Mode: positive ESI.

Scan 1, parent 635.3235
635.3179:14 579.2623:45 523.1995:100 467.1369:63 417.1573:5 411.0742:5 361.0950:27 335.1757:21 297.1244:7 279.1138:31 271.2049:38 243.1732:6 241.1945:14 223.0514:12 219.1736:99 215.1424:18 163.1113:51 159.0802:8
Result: Neutral losses: C4H8 to 579.2623. Small ions: 163.1113 C11H15O+. Formula: undetermined. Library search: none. Retention time: 28.5 min.

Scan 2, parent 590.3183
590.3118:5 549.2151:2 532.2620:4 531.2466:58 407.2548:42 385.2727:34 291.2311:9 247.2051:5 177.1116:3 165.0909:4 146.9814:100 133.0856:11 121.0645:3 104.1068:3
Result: Likely the lipid LPC 22:6 (C30H50NO7P, [M+Na]+). Retention time: 14.3 min.
Peak formulas, by exact mass: m/z 146.9814 C2H5NaO4P+; m/z 247.2051 C17H27O+; m/z 291.2311 C19H31O2+; m/z 385.2727 C25H37O3+; m/z 531.2466 C27H41NaO7P+ (C3H9N lost)

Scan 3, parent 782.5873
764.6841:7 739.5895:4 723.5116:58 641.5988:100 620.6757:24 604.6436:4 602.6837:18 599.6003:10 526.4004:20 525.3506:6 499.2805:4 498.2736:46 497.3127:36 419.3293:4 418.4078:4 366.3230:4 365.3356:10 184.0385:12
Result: Tentative composition C41H85NO10P+. Retention time: 59.4 min.

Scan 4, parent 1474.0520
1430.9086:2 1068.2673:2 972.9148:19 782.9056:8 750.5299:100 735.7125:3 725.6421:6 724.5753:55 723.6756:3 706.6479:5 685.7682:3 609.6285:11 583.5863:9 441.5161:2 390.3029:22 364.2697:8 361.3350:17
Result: Tentative composition C82H152N2NaO14P2+. Another ion of the same compound would help confirm this. Much of the strong signal is not assigned to this ion. Retention time: 55.2 min.

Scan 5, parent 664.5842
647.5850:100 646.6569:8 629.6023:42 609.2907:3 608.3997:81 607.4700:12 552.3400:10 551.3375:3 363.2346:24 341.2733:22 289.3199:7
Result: Tentative composition C41H78NO5+. Retention time: 62.6 min.

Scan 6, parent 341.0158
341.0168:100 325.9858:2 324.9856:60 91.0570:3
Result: Tentative formulas, best first: C14H14ClN2O2S2+ (73% of fragment height). Top candidate: [M+H]+ of C14H13ClN2O2S2. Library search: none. Retention time: 55.3 min.

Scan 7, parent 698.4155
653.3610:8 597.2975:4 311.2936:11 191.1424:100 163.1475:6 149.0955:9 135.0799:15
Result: Small ions: 163.1475 C12H19+, 135.0799 C9H11O+. Tentative formulas, best first: C40H61NO7P+ (91% of fragment height). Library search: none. Retention time: 28.0 min.

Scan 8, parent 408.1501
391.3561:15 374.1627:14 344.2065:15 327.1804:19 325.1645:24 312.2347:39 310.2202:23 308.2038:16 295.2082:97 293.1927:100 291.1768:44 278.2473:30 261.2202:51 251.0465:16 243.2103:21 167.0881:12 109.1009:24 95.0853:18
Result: Neutral losses: H2S to 374.1627. Small ions: 109.1009 C8H13+, 95.0853 C7H11+. Formula: undetermined. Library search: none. Retention time: 27.8 min.

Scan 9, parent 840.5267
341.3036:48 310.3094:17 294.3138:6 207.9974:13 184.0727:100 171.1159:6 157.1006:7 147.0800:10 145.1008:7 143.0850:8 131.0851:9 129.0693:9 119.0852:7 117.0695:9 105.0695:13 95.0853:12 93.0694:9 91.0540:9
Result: Small ions: 171.1159 C13H15+, 157.1006 C12H13+, 145.1008 C11H13+, 143.0850 C11H11+, 131.0851 C10H11+, 129.0693 C10H9+, 119.0852 C9H11+, 117.0695 C9H9+, 105.0695 C8H9+, 95.0853 C7H11+, 93.0694 C7H9+, 91.0540 C7H7+. Formula: undetermined. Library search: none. Retention time: 30.0 min.

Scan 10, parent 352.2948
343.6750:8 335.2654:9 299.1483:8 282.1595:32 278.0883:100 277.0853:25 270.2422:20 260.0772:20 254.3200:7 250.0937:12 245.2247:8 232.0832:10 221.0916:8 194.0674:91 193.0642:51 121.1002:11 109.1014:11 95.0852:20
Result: Small ions: 121.1002 C9H13+, 109.1014 C8H13+, 95.0852 C7H11+. Formula: undetermined. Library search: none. Retention time: 12.5 min.

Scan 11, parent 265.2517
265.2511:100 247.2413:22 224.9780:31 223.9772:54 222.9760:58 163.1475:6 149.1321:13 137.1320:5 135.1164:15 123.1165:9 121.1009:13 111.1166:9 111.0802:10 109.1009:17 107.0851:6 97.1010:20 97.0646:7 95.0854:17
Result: Composition C18H33O+; not identified further. Retention time: 74.0 min.
Peak formulas, by exact mass: m/z 95.0854 C7H11+; m/z 97.0646 C6H9O+; m/z 97.1010 C7H13+; m/z 107.0851 C8H11+; m/z 109.1009 C8H13+; m/z 111.0802 C7H11O+; m/z 111.1166 C8H15+; m/z 121.1009 C9H13+; m/z 123.1165 C9H15+; m/z 135.1164 C10H15+; m/z 137.1320 C10H17+; m/z 149.1321 C11H17+; m/z 163.1475 C12H19+; m/z 247.2413 C18H31+ (H2O lost); m/z 265.2511 C18H33O+ (precursor)

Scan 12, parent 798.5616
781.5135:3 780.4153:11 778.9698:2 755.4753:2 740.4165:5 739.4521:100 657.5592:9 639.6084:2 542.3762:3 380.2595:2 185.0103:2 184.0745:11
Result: Tentative composition C44H81NO9P+. Much of the strong signal is not assigned to this ion. Retention time: 37.2 min.

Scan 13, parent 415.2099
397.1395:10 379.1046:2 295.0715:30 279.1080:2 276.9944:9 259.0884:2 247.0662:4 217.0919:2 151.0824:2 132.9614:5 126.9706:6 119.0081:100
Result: Tentative composition C24H31O6+. Another ion of the same compound would help confirm this. Much of the strong signal is not assigned to this ion. Retention time: 8.1 min.

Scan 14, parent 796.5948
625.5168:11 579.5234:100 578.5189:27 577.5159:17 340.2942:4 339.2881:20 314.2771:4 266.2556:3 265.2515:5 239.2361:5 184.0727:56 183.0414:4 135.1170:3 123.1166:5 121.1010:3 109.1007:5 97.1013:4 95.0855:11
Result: Small ions: 109.1007 C8H13+, 95.0855 C7H11+. Formula: undetermined. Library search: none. Retention time: 49.5 min.

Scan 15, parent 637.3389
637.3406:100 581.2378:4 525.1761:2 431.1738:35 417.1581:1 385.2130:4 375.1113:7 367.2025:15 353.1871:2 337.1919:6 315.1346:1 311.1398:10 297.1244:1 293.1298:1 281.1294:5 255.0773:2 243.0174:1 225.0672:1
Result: Tentative formulas, best first: C34H55O7P2+ (88% of fragment height). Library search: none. Retention time: 47.3 min.

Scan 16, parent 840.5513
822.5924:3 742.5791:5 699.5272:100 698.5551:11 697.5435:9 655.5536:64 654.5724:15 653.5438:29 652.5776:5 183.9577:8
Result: Composition C49H79NO8P+; not identified further. A better scan would help confirm this. Retention time: 49.5 min.

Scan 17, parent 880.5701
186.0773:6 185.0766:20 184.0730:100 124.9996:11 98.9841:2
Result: Tentatively the lipid PC 40:7;O3 (C48H82NO11P, [M+H]+). Retention time: 45.7 min.
Peak formulas, by exact mass: m/z 124.9996 C2H6O4P+; m/z 184.0730 C5H15NO4P+

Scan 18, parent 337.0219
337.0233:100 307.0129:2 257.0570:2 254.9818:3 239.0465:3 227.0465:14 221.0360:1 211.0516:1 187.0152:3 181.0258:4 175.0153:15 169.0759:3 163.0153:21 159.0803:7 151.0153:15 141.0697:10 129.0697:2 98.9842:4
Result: Reads as calcium adduct ion (CaC13H13O8+). Retention time: 22.6 min.

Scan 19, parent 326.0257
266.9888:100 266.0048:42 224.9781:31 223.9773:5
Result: Neutral losses: C2H4O2 to 266.0048. Tentative formulas, best first: C12H12N3O4S2+ (85% of fragment height). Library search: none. Retention time: 84.0 min.

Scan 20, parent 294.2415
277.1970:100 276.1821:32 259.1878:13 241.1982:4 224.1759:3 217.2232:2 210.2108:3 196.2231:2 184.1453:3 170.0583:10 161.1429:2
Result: Tentative composition C18H32NO2+. A better scan would help confirm this. Much of the strong signal is not assigned to this ion. Retention time: 18.8 min.

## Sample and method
Species: Mus musculus
Acquired on: LTQ Orbitrap Velos
Method: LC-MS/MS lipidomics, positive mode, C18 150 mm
Extract: MPLEx chloroform/methanol, lipid phase
Strain: C57BL/6J
Treatment: West Nile virus E218A mutant
Material: brain cortex
Time: 6 days
Title: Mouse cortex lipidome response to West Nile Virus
